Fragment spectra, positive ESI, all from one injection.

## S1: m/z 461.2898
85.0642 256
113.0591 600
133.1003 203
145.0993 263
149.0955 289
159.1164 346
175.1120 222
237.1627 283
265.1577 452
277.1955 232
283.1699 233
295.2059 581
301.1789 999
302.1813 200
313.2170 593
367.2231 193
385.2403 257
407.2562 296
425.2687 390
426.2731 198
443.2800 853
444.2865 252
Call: Best ion formula, uncertain: C27H41O6+. RT = 217 s

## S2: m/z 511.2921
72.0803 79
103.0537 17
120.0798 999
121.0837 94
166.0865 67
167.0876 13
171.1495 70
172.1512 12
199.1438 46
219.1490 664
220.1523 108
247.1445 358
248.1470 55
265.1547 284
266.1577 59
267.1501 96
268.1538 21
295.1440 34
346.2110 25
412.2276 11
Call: [M+H]+ of C28H38N4O5; probably Bilaid A, CC(C)C(NC(=O)C(N)Cc1ccccc1)C(=O)NC(C(=O)NC(Cc1ccccc1)C(=O)O)C(C)C or a near isomer. RT = 221 s.
Annotated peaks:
  219.1490: C13H19N2O+
  199.1438: C10H19N2O2+
  120.0798: C8H10N+
  72.0803: C4H10N+
Ranked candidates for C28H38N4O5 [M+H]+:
  Bilaid A, CC(C)C(NC(=O)C(N)Cc1ccccc1)C(=O)NC(C(=O)NC(Cc1ccccc1)C(=O)O)C(C)C: 70%
  none of these: 30%

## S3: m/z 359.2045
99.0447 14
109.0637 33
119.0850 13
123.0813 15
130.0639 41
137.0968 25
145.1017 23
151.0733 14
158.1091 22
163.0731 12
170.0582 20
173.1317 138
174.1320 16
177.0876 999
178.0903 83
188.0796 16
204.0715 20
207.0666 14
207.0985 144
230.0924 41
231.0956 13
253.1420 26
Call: Best ion formula, uncertain: C22H31O2S+. A better scan would help confirm this. Some main peaks are unassigned, so the spectrum may be mixed. RT = 221 s

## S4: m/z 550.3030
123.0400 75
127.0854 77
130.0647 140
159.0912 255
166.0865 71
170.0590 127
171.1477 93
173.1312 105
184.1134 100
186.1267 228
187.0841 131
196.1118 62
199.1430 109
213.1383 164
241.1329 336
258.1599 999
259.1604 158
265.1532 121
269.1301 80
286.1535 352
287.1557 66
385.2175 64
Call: [M+H]+ of C30H39N5O5; a weak lead is Psegynamide A, CC(C)C(NC(=O)C(N)Cc1c[nH]c2ccccc12)C(=O)NC(C(=O)NC(Cc1ccccc1)C(=O)O)C(C)C or something close to it. RT = 223 s.
Annotated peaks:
  286.1535: C16H20N3O2+
  265.1532: C14H21N2O3+
  241.1329: C15H17N2O+
  213.1383: C14H17N2+
  199.1430: C10H19N2O2+
  196.1118: C14H14N+
  187.0841: C9H9N5+•
  186.1267: C13H16N+
  173.1312: C13H17+
  171.1477: C9H19N2O+
  170.0590: C11H8NO+
  159.0912: C10H11N2+
  130.0647: C9H8N+
  127.0854: C6H11N2O+
Ranked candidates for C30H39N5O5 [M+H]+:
  Psegynamide A, CC(C)C(NC(=O)C(N)Cc1c[nH]c2ccccc12)C(=O)NC(C(=O)NC(Cc1ccccc1)C(=O)O)C(C)C: 52%
  CC(C)C(N)C(=O)NC(Cc1c[nH]c2ccccc12)C(=O)NC(C(=O)NC(Cc1ccccc1)C(=O)O)C(C)C (in silico): 3%
  none of these: 45%

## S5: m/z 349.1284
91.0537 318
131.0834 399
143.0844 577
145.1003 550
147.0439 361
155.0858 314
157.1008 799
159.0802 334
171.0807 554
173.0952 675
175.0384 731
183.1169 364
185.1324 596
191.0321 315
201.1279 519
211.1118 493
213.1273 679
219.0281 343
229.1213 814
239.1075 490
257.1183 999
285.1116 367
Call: Ion C18H21O7+, likely [M+H]+ of C18H20O7; structure open. RT = 234 s.
Annotated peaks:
  285.1116: C17H17O4+ (loss of CH2O2 + H2O)
  229.1213: C15H17O2+
  219.0281: C11H7O5+
  213.1273: C15H17O+
  191.0321: C10H7O4+
  185.1324: C14H17+
  183.1169: C14H15+
  175.0384: C10H7O3+
  173.0952: C12H13O+
  159.0802: C11H11O+
  157.1008: C12H13+
  155.0858: C12H11+
  147.0439: C9H7O2+
  145.1003: C11H13+
  143.0844: C11H11+
  91.0537: C7H7+

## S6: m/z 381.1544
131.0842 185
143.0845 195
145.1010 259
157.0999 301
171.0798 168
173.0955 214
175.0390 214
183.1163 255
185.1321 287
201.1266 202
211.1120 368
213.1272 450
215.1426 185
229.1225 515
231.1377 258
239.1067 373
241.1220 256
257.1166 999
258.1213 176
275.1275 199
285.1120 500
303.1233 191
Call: Ion C19H25O8+, likely [M+H]+ of C19H24O8; structure open. RT = 234 s.
Annotated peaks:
  275.1275: C16H19O4+
  257.1166: C16H17O3+
  241.1220: C16H17O2+
  231.1377: C15H19O2+
  215.1426: C15H19O+
  213.1272: C15H17O+
  201.1266: C14H17O+
  185.1321: C14H17+
  183.1163: C14H15+
  175.0390: C10H7O3+
  173.0955: C12H13O+
  171.0798: C12H11O+
  157.0999: C12H13+
  145.1010: C11H13+
  143.0845: C11H11+
  131.0842: C10H11+

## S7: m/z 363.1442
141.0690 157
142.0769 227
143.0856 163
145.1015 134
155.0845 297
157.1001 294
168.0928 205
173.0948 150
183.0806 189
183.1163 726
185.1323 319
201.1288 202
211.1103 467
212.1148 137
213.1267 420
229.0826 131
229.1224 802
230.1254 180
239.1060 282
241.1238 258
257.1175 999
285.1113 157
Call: Ion C19H23O7+, likely [M+H]+ of C19H22O7; structure open. RT = 235 s.
Annotated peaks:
  285.1113: C17H17O4+ (loss of C2H6O3)
  239.1060: C16H15O2+
  213.1267: C15H17O+
  211.1103: C15H15O+
  185.1323: C14H17+
  183.1163: C14H15+
  173.0948: C12H13O+
  168.0928: C13H12+•
  157.1001: C12H13+
  155.0845: C12H11+
  143.0856: C11H11+
  142.0769: C11H10+•
  141.0690: C11H9+

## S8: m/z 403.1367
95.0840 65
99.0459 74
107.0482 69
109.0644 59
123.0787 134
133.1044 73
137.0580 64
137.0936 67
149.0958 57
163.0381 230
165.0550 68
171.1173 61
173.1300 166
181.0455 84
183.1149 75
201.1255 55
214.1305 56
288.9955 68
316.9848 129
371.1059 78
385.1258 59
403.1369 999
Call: Low-mass fragments fit 149.0958 C10H13O+, 109.0644 C7H9O+, 107.0482 C7H7O+. No formula scored well. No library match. RT = 235 s

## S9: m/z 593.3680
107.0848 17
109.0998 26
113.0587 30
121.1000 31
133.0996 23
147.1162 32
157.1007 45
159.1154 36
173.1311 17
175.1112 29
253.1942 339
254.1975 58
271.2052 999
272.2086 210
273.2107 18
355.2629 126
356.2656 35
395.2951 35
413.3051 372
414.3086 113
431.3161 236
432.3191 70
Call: [M+H]+ of C33H52O9; a weak lead is CC1C2C(CC3C4CC=C5CC(O)CCC5(C)C4CCC32C)OC12CCC(C)(COC1OC(CO)C(O)C(O)C1O)O2 or something close to it. Class: Steroids and steroid derivatives. RT = 249 s.
Annotated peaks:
  271.2052: C19H27O+
  253.1942: C19H25+
  157.1007: C12H13+

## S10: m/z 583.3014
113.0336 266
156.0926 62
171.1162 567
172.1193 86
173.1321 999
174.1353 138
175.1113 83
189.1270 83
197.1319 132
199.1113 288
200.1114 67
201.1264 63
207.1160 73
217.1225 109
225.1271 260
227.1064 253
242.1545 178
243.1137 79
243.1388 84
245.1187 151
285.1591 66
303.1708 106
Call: Low-mass fragments fit 173.1321 C13H17+, 171.1162 C13H15+, 113.0336 C4H5N2O2+. No formula scored well. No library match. RT = 257 s

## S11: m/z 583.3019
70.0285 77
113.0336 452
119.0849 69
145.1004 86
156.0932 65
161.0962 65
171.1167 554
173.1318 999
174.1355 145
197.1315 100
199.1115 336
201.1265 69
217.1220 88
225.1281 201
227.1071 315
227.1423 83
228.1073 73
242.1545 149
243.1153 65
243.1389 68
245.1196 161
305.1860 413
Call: Low-mass fragments fit 173.1318 C13H17+, 171.1167 C13H15+, 145.1004 C11H13+, 119.0849 C9H11+, 113.0336 C4H5N2O2+, 70.0285 C3H4NO+. No formula scored well. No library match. RT = 259 s

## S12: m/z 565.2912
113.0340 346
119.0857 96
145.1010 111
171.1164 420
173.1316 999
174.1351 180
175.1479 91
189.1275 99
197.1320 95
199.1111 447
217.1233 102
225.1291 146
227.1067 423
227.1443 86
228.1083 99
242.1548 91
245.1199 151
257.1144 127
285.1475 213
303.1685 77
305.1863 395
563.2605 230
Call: Low-mass fragments fit 173.1316 C13H17+, 171.1164 C13H15+, 145.1010 C11H13+, 113.0340 C4H5N2O2+. No formula scored well. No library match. RT = 259 s

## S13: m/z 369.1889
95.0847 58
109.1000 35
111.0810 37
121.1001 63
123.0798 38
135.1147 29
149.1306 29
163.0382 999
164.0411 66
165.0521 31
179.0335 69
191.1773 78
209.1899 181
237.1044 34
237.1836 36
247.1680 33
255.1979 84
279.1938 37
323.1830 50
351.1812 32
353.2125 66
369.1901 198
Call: [M+Na]+ of C17H30O7; a weak lead is 3-Hydroxytetradecane-1,3,4-tricarboxylate, CCCCCCCCCCC(C(=O)O)C(O)(CCC(=O)O)C(=O)O or something close to it. A better scan would help confirm this. RT = 260 s.
Annotated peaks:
  369.1901: precursor
  209.1899: C14H25O+
  179.0335: C9H7O4+
  163.0382: C9H7O3+
  121.1001: C9H13+
  95.0847: C7H11+
Ranked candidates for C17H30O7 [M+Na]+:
  3-Hydroxytetradecane-1,3,4-tricarboxylate, CCCCCCCCCCC(C(=O)O)C(O)(CCC(=O)O)C(=O)O: 27%
  2-hydroxytetradecane-1,2,3-tricarboxylic acid, CCCCCCCCCCCC(C(=O)O)C(O)(CC(=O)O)C(=O)O: 9%
  none of these: 64%

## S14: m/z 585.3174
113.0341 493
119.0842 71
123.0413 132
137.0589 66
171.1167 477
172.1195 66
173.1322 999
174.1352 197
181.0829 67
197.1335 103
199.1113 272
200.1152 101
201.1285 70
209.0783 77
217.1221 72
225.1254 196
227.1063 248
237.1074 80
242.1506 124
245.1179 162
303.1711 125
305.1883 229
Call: Low-mass fragments fit 173.1322 C13H17+, 113.0341 C4H5N2O2+. No formula scored well. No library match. RT = 262 s

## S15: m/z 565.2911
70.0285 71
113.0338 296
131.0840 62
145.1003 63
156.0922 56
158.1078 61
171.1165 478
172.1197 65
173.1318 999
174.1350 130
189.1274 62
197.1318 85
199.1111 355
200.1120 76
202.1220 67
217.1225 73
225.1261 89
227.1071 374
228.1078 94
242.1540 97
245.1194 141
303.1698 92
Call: Low-mass fragments fit 173.1318 C13H17+, 171.1165 C13H15+, 145.1003 C11H13+, 113.0338 C4H5N2O2+, 70.0285 C3H4NO+. No formula scored well. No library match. RT = 262 s

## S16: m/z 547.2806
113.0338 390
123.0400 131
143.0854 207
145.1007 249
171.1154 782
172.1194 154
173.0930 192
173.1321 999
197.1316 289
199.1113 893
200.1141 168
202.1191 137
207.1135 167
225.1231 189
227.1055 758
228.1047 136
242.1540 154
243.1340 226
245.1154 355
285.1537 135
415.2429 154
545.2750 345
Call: Low-mass fragments fit 173.1321 C13H17+, 171.1154 C13H15+, 145.1007 C11H13+, 113.0338 C4H5N2O2+. No formula scored well. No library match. RT = 262 s

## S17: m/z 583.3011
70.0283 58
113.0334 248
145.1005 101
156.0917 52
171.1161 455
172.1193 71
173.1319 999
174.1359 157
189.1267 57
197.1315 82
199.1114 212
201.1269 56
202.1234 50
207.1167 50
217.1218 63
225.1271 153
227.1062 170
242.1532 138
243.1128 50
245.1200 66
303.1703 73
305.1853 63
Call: Low-mass fragments fit 173.1319 C13H17+, 171.1161 C13H15+, 145.1005 C11H13+, 70.0283 C3H4NO+. No formula scored well. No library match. RT = 265 s

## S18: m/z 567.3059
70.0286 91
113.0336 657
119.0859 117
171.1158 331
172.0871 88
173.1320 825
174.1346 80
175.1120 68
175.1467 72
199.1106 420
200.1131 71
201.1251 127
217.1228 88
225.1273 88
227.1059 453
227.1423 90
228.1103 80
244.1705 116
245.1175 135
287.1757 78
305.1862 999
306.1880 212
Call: Low-mass fragments fit 173.1320 C13H17+, 171.1158 C13H15+, 113.0336 C4H5N2O2+, 70.0286 C3H4NO+. No formula scored well. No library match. RT = 265 s

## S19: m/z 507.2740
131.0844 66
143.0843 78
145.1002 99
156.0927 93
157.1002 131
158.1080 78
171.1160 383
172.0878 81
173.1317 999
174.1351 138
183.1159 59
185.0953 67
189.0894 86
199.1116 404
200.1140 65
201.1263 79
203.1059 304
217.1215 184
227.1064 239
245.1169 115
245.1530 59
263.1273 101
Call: Low-mass fragments fit 173.1317 C13H17+, 171.1160 C13H15+, 157.1002 C12H13+, 145.1002 C11H13+, 131.0844 C10H11+. No formula scored well. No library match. RT = 270 s

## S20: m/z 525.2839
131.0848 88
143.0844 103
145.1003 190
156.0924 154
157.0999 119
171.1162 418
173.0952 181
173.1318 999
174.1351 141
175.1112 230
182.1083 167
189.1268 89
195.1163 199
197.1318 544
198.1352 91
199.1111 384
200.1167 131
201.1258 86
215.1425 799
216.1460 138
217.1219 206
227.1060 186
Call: Best ion formula, uncertain: C31H41O7+. RT = 271 s.
Annotated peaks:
  227.1060: C15H15O2+
  217.1219: C14H17O2+
  215.1425: C15H19O+
  201.1258: C14H17O+
  199.1111: C14H15O+
  197.1318: C15H17+
  195.1163: C15H15+
  189.1268: C13H17O+
  182.1083: C14H14+•
  175.1112: C12H15O+
  173.1318: C13H17+
  173.0952: C12H13O+
  171.1162: C13H15+
  157.0999: C12H13+
  156.0924: C12H12+•
  145.1003: C11H13+
  143.0844: C11H11+
  131.0848: C10H11+

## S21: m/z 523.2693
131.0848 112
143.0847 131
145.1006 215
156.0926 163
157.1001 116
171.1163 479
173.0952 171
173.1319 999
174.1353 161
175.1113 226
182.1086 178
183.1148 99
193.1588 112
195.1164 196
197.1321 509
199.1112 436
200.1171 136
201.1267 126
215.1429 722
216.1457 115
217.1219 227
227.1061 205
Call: Low-mass fragments fit 173.1319 C13H17+, 171.1163 C13H15+, 157.1001 C12H13+, 145.1006 C11H13+, 143.0847 C11H11+, 131.0848 C10H11+. No formula scored well. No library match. RT = 273 s

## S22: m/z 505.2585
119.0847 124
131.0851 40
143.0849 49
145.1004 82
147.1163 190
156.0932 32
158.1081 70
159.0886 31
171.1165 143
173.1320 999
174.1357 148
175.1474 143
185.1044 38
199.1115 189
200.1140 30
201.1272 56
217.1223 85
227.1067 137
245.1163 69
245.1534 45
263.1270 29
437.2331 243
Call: Best ion formula, uncertain: C31H37O6+. RT = 274 s.
Annotated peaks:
  245.1534: C16H21O2+
  245.1163: C15H17O3+
  217.1223: C14H17O2+
  201.1272: C14H17O+
  199.1115: C14H15O+
  175.1474: C13H19+
  173.1320: C13H17+
  171.1165: C13H15+
  147.1163: C11H15+
  145.1004: C11H13+
  143.0849: C11H11+
  131.0851: C10H11+
  119.0847: C9H11+

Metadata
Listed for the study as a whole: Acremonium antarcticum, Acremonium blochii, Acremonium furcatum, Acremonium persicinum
Instrument: impact HD
Preparation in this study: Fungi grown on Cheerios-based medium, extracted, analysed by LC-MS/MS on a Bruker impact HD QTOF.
Medium: Cheerios-based medium
Method: LC-MS/MS, Bruker impact HD
Dataset: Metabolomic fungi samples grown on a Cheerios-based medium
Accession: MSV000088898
